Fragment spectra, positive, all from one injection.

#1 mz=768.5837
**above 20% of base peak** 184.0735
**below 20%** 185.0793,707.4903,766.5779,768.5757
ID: Tentative composition C44H81NO7P+. The selected precursor is its M+2 isotope peak. (p = 0.60). Eluted at 455 s.

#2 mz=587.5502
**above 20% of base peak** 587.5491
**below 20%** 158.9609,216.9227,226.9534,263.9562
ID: Likely inorganic or metal-containing ion. A better scan would help confirm this. (p = 0.78). Eluted at 781 s.

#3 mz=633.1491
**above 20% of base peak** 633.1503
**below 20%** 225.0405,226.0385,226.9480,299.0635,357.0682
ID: Likely siloxane background ion. A better scan would help confirm this. (p = 0.93). Eluted at 570 s.

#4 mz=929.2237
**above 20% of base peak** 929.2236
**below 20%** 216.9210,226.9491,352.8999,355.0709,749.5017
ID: Likely siloxane background ion. A better scan would help confirm this. (p = 0.93). Eluted at 681 s.

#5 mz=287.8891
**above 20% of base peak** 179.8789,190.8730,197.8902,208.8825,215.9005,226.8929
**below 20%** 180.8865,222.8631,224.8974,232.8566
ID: Likely inorganic or metal-containing ion. (p = 0.80). Eluted at 798 s.

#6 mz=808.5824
**above 20% of base peak** 146.9811,603.5374,625.5146,626.5207,749.5110 [C41H75NaO8P+ loss of C3H9N],750.5125,808.5818 [C44H84NNaO8P+ precursor]
**below 20%** 184.0707,226.9498,604.5391
ID: Composition C44H84NNaO8P+; not identified further. Class: Glycerophospholipids. (p = 0.95). Eluted at 663 s.

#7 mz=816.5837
**above 20% of base peak** 146.9811,184.0737,756.5473 [C44H78NaO6P+•],757.5112 [C43H75NaO7P+ loss of C3H9N],816.5889 [C46H84NNaO7P+ precursor]
**below 20%** 279.2655 [C17H36NaO+],629.5495,633.5248,697.4661,758.5220 [C43H76NaO7P+•]
ID: Tentative composition C46H84NNaO7P+. Class: Glycerophospholipids. (p = 0.85). Eluted at 530 s.

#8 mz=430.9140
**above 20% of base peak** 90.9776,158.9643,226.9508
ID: Likely salt cluster ion: C6H6O12Na7+. (p = 0.84). Eluted at 791 s.

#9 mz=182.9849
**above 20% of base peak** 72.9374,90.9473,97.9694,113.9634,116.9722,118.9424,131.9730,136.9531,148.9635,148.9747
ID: Likely inorganic or metal-containing ion. (p = 0.80). Eluted at 799 s.

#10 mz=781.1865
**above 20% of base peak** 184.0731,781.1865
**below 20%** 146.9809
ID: Likely siloxane background ion. A better scan would help confirm this. (p = 0.93). Eluted at 628 s.

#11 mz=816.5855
**above 20% of base peak** 184.0728,757.5182 [C43H75NaO7P+ loss of C3H9N]
**below 20%** 146.9798,185.0745,207.9976 [C3H8NNaO6P+],502.3315 [C26H49NO6P+],629.5455,758.5189 [C43H76NaO7P+•],808.5915,816.5928 [C46H84NNaO7P+ precursor]
ID: Tentative composition C46H84NNaO7P+. Class: Glycerophospholipids. (p = 0.85). Eluted at 591 s.

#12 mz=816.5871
**above 20% of base peak** 146.9836,184.0739,816.5842 [C46H84NNaO7P+ precursor]
**below 20%** 185.0799,207.9988 [C3H8NNaO6P+],629.5510,633.5154,756.5461,757.5166 [C43H75NaO7P+ loss of C3H9N],758.5244 [C43H76NaO7P+•]
ID: Tentative composition C46H84NNaO7P+. Class: Glycerophospholipids. (p = 0.85). Eluted at 560 s.

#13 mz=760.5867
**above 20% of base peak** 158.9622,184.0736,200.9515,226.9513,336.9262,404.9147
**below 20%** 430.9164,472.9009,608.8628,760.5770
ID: [M+H]+ of PC 34:1, C42H82NO8P. Some main peaks are unassigned, so the spectrum may be mixed. Eluted at 790 s.

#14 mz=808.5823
**above 20% of base peak** 146.9818,603.5342,625.5162,626.5195,749.5107 [C41H75NaO8P+ loss of C3H9N],750.5111,808.5835 [C44H84NNaO8P+ precursor]
**below 20%** 184.0739,604.5391,751.5168
ID: Likely formula C44H84NO8P ([M+Na]+, ion C44H84NNaO8P+). Class: Glycerophospholipids. (p = 0.70). Eluted at 632 s.

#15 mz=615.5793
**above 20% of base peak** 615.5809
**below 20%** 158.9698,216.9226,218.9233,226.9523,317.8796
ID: Likely inorganic or metal-containing ion. (p = 0.65). Eluted at 732 s.

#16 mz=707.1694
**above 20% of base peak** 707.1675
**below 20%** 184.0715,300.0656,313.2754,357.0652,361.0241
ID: Likely siloxane background ion. A better scan would help confirm this. (p = 0.93). Eluted at 599 s.

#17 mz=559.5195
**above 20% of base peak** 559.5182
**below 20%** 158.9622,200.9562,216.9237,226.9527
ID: Likely inorganic or metal-containing ion. (p = 0.80). Eluted at 749 s.

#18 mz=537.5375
**above 20% of base peak** 282.2796 [C18H36NO+],299.3068 [C18H39N2O+]
**below 20%** 281.2945 [C18H37N2+],283.2827,300.3090
ID: [M+H]+ of C34H68N2O2; a weak lead is N-[2-(hexadecanoylamino)ethyl]hexadecanamide, CCCCCCCCCCCCCCCC(=O)NCCNC(=O)CCCCCCCCCCCCCCC or something close to it. (p = 0.68). Eluted at 717 s.
Ranked candidates for C34H68N2O2 [M+H]+: N-[2-(hexadecanoylamino)ethyl]hexadecanamide, CCCCCCCCCCCCCCCC(=O)NCCNC(=O)CCCCCCCCCCCCCCC, p=0.68 | none of these, p=0.32

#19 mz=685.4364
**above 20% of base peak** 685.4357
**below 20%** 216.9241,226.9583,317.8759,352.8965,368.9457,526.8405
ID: Composition C42H63NaO4P+; not identified further. Another ion of the same compound would help confirm this. Eluted at 702 s.

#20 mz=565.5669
**above 20% of base peak** 282.2804 [C18H36NO+],283.2802,299.3055 [C18H39N2O+],309.3272 [C20H41N2+],310.3106 [C20H40NO+],311.3158
**below 20%** 158.9638,281.2941 [C18H37N2+],327.3391 [C20H43N2O+],565.5673 [C36H73N2O2+ precursor]
ID: [M+H]+ of C36H72N2O2; a weak lead is N-[2-(hexadecanoylamino)ethyl]octadecanamide, CCCCCCCCCCCCCCCCCC(=O)NCCNC(=O)CCCCCCCCCCCCCCC or something close to it. Class: Fatty Acyls. (p = 0.56). Eluted at 786 s.
Ranked candidates for C36H72N2O2 [M+H]+: N-[2-(hexadecanoylamino)ethyl]octadecanamide, CCCCCCCCCCCCCCCCCC(=O)NCCNC(=O)CCCCCCCCCCCCCCC, p=0.56 | none of these, p=0.44

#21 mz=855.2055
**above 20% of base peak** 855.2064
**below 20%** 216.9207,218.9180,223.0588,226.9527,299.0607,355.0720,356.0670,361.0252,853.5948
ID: Likely siloxane background ion. A better scan would help confirm this. (p = 0.93). Eluted at 654 s.

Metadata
Instrument: maXis
Method: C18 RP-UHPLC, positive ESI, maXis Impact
Run type: blank
Project: Sytem wide MS class 2018 Food group 1 meat
Keywords: meat, food, GFOP
